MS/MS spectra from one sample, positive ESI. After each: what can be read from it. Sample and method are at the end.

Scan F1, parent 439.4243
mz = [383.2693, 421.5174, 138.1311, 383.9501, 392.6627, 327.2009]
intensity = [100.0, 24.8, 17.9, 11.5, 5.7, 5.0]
Ion formula C27H55N2O2+; adduct and structure open. This scan alone may not settle the call. Some main peaks are unassigned, so the spectrum may be mixed. RT 36.8 min.

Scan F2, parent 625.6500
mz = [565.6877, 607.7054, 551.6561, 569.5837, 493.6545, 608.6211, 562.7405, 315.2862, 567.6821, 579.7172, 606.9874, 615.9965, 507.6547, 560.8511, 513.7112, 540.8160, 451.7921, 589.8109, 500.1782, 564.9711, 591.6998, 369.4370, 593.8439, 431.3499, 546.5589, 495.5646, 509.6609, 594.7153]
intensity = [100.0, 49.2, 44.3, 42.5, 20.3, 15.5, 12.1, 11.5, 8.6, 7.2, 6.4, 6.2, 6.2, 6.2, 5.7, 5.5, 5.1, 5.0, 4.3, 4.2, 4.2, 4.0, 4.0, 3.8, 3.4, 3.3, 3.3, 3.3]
Reads as inorganic or metal-containing ion. RT 36.8 min.

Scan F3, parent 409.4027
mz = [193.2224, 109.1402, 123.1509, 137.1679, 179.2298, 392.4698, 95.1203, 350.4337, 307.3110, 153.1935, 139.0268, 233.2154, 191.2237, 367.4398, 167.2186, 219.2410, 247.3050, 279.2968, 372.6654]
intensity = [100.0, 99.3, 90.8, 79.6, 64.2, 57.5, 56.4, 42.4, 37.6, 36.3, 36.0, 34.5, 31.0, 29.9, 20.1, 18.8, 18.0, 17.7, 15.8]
Ion formula C27H53O2+; adduct and structure open. This scan alone may not settle the call. Some main peaks are unassigned, so the spectrum may be mixed. RT 36.9 min.

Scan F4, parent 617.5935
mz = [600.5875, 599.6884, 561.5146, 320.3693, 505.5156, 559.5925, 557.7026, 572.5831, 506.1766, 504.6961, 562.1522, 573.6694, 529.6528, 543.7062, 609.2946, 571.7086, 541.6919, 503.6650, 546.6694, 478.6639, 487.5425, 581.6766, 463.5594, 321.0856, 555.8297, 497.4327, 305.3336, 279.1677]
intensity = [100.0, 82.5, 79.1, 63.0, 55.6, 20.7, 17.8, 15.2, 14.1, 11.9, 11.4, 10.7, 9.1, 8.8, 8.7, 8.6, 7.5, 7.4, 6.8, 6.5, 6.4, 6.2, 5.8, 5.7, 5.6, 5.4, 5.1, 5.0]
Reads as inorganic or metal-containing ion. RT 36.7 min.

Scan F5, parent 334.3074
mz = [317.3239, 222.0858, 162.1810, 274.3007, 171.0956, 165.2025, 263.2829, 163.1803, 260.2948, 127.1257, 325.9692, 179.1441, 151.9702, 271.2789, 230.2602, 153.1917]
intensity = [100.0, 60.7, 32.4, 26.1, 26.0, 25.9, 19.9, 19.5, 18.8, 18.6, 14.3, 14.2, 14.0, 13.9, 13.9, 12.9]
Ion formula probably C22H40NO+. This scan alone may not settle the call. Some main peaks are unassigned, so the spectrum may be mixed. RT 36.7 min.

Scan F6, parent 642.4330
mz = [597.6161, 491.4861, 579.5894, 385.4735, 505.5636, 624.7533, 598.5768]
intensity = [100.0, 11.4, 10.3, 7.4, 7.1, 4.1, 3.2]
Ion formula C38H60NO7+; adduct and structure open. This scan alone may not settle the call. Some main peaks are unassigned, so the spectrum may be mixed. RT 36.9 min.

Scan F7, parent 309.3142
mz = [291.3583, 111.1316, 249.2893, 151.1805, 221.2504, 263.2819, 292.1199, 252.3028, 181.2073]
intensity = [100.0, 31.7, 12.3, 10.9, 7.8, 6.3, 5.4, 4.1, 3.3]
Ion formula C21H41O+; adduct and structure open. This scan alone may not settle the call. Some main peaks are unassigned, so the spectrum may be mixed. RT 36.4 min.

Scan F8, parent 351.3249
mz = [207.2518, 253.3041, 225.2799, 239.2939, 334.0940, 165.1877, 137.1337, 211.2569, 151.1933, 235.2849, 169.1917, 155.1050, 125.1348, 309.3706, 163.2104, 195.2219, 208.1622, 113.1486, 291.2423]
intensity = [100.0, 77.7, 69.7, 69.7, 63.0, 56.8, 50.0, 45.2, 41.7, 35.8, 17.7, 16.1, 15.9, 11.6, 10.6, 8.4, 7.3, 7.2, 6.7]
Ion formula C23H43O2+; adduct and structure open. This scan alone may not settle the call. Some main peaks are unassigned, so the spectrum may be mixed. RT 36.5 min.

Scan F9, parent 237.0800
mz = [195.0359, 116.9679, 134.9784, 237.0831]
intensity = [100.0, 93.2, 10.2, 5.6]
Reads as calcium adduct ion (CaC8H21O3S+). RT 36.8 min.

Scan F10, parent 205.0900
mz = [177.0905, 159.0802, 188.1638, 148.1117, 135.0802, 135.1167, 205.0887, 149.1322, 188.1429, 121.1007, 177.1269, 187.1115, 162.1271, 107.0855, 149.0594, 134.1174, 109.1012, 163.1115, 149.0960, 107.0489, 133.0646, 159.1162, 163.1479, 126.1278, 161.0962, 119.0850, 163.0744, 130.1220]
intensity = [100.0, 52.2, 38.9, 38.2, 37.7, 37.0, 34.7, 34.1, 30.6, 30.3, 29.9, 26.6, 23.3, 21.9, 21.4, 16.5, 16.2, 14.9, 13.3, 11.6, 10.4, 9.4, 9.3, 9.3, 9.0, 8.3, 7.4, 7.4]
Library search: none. No confident formula. Fragments with one fitting formula: 159.1162 C12H15+, 134.1174 C6H16NO2+, 109.1012 C8H13+. RT 36.9 min.

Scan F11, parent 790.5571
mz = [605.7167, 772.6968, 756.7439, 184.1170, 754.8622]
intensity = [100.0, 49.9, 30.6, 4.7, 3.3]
Ion formula probably C42H81NO10P+. This scan alone may not settle the call. Some main peaks are unassigned, so the spectrum may be mixed. RT 36.4 min.

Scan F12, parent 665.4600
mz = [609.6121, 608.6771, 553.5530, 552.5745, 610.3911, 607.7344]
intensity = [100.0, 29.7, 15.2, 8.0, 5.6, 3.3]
Ion formula probably C42H64O4P+. What was isolated is the M+2 isotope of that ion. RT 36.4 min.

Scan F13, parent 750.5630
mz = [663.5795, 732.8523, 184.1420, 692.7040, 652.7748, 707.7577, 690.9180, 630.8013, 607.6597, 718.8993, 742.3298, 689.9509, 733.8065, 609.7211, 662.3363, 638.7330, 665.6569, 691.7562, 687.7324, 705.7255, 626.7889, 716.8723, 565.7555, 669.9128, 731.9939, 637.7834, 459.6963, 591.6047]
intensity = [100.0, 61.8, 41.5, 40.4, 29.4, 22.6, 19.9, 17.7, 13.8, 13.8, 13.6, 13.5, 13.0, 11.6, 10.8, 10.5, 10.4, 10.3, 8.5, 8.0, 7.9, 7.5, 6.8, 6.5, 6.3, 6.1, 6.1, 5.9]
Ion formula probably C40H81NO9P+. This scan alone may not settle the call. Some main peaks are unassigned, so the spectrum may be mixed. RT 36.4 min.

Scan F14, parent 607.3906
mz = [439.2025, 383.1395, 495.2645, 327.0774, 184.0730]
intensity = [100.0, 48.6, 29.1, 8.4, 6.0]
ion = ["C26H32O4P+ (loss of C12H24)", "C22H24O4P+", "C30H40O4P+ (loss of C8H16)", "C18H16O4P+", ""]
Likely formula C38H55O4P ([M+H]+, ion C38H56O4P+). This scan alone may not settle the call. RT 36.4 min.
Possible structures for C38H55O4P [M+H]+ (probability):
CC(C)(C)c1ccc(OP(=O)(Oc2ccc(C(C)(C)C)cc2C(C)(C)C)Oc2ccc(C(C)(C)C)cc2C(C)(C)C)cc1 (in silico) (0.11)
(2-tert-butylphenyl) bis(2,4-ditert-butylphenyl) phosphate, CC(C)(C)c1ccc(OP(=O)(Oc2ccccc2C(C)(C)C)Oc2ccc(C(C)(C)C)cc2C(C)(C)C)c(C(C)(C)C)c1 (0.03)
not listed (0.86)

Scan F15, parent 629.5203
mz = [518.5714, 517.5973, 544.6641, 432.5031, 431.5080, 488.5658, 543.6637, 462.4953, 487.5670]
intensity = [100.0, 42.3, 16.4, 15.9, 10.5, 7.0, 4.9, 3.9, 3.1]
Reads as inorganic or metal-containing ion. This scan alone may not settle the call. RT 36.7 min.

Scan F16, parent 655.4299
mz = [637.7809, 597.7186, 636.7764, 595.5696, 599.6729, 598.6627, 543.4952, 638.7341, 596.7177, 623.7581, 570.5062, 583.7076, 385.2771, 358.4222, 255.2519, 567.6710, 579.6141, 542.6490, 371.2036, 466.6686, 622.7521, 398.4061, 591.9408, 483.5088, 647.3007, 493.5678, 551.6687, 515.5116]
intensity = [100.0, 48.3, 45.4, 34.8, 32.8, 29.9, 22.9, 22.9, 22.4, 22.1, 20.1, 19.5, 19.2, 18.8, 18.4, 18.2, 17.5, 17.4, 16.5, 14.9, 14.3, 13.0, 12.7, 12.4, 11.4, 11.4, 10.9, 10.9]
Ion formula probably C38H59N2O7+. Another ion of the same compound would help confirm this. RT 36.7 min.

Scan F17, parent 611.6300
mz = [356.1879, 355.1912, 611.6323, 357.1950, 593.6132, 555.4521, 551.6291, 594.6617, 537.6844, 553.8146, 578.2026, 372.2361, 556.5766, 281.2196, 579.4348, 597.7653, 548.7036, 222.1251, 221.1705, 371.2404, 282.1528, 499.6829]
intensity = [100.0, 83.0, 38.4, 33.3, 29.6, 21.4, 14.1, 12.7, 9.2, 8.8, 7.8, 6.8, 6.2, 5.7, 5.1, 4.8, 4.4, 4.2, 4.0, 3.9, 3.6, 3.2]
Reads as siloxane background ion. This scan alone may not settle the call. RT 36.7 min.

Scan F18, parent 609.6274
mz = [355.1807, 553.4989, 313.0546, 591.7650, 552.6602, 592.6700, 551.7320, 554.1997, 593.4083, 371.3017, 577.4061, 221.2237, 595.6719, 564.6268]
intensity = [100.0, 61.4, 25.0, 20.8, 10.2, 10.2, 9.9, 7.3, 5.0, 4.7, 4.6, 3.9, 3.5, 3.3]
Reads as siloxane background ion. This scan alone may not settle the call. RT 36.6 min.

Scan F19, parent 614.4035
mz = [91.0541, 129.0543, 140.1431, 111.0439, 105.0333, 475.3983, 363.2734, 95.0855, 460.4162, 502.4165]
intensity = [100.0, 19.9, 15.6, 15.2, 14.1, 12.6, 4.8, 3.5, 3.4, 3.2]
ion = ["C7H7+", "C6H9O3+", "", "C6H7O2+", "C7H5O+", "C30H53NO3+•", "C19H39O6+", "", "", ""]
Likely formula C36H52O7 ([M+NH4]+, ion C36H56NO7+). RT 36.7 min.
Possible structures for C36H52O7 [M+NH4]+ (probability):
CCCCCCCCCCCCCCCC(=O)OCC(O)C1OC(c2ccccc2)OC2COC(c3ccccc3)OC21 (0.18)
CC(C)CCCCCCCCCCCCC(=O)OCC(O)C1OC(c2ccccc2)OC2COC(c3ccccc3)OC21 (0.10)
not listed (0.72)

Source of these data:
Species: Homo sapiens
Mass spectrometer: LTQ Orbitrap Velos
Method: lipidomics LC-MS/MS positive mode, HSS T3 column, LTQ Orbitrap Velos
Time: 12 h
Treatment: mock infection
Material: primary human airway epithelial cells
Study: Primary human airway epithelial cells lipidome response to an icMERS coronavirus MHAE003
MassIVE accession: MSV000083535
